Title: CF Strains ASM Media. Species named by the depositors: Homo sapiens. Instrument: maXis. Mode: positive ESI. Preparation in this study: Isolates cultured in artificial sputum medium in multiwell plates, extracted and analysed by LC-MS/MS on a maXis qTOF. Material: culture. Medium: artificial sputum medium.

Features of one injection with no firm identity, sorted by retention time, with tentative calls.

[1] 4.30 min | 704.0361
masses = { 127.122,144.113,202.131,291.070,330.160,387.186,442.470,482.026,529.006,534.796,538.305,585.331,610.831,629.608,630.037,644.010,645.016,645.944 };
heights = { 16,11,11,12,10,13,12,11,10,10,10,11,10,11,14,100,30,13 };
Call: Neutral losses: C2H2O3 to 630.037. Low-mass fragments fit 127.122 C7H15N2+.

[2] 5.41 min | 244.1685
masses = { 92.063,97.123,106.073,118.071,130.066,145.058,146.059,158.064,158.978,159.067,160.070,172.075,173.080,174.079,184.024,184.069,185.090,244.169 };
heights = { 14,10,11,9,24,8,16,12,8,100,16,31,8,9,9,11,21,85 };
label = ["","","","","C9H8N+ (loss of C7H14O)","","C9H8NO+ (*c1cc(=O)c2ccccc2[nH]1)","","","","","C11H10NO+ (*CCc1cc(=O)c2ccccc2[nH]1)","","","","","","C16H22NO+ (precursor)"]
Call: Likely HHQ, CCCCCCCc1cc(=O)c2ccccc2[nH]1 (C16H21NO, [M+H]+). A better scan would help confirm this.
Chance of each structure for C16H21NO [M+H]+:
- HHQ, CCCCCCCc1cc(=O)c2ccccc2[nH]1: 0.86
- none of these: 0.14

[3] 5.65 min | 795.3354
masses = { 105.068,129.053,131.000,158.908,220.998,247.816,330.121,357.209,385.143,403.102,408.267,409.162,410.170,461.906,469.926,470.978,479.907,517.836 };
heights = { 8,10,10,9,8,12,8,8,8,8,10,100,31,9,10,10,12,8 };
label = ["","C4H10NaO3+","","","","","","","","","","","","","","","",""]
Call: Best ion formula, uncertain: C44H52NaO12+. Another ion of the same compound would help confirm this.

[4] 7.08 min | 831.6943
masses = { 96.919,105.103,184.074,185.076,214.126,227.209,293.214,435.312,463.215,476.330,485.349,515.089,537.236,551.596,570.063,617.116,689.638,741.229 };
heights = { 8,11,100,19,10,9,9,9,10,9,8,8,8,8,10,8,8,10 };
label = ["","C4H13N2O+","C5H15NO4P+","","","","","","","","","","","","","","",""]
Call: Best ion formula, uncertain: C47H96N2O7P+.

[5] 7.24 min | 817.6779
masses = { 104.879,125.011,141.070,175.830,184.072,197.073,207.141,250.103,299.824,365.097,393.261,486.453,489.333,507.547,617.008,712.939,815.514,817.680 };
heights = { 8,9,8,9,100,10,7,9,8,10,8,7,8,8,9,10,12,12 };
label = ["","","C11H9+","","","","","","","","","C29H60NO4+","C26H50O6P+","C35H71O+","","","","C46H94N2O7P+ (precursor)"]
Call: A weak lead: PC O-38:2, C46H90NO7P, [M+NH4]+.

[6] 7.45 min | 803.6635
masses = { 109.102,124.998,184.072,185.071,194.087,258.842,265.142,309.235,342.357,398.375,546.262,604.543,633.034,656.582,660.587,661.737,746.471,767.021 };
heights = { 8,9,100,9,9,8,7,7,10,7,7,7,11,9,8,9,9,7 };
label = ["C8H13+","C4HN2O3+","C5H15NO4P+","","","","C15H21O4+","","","","","C35H75NO4P+ (loss of C10H17NO3)","","","","","",""]
Call: Best ion formula, uncertain: C45H92N2O7P+.

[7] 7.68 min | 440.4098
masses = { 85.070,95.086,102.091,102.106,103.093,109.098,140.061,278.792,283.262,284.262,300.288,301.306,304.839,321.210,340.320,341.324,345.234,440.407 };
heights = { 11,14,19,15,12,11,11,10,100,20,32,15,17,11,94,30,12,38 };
label = ["","C7H11+","C5H12NO+","","","","","","C18H35O2+ (loss of C9H19NO)","","C18H38NO2+ (loss of C9H16O)","","","","C21H42NO2+ (loss of C6H12O)","","","C27H54NO3+ (precursor)"]
Call: Best ion formula, uncertain: C27H54NO3+.

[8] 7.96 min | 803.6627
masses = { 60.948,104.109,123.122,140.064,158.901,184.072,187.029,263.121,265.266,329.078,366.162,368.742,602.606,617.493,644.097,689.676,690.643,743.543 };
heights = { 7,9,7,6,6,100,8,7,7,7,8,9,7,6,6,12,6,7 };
label = ["","","","","","C5H15NO4P+","","","C17H33N2+","","","","","C35H70O6P+ (loss of C10H22N2O)","","","C44H84NO4+ (loss of CH8NO3P)",""]
Call: Probably SM 40:1;O3, C45H91N2O7P, as [M+H]+.
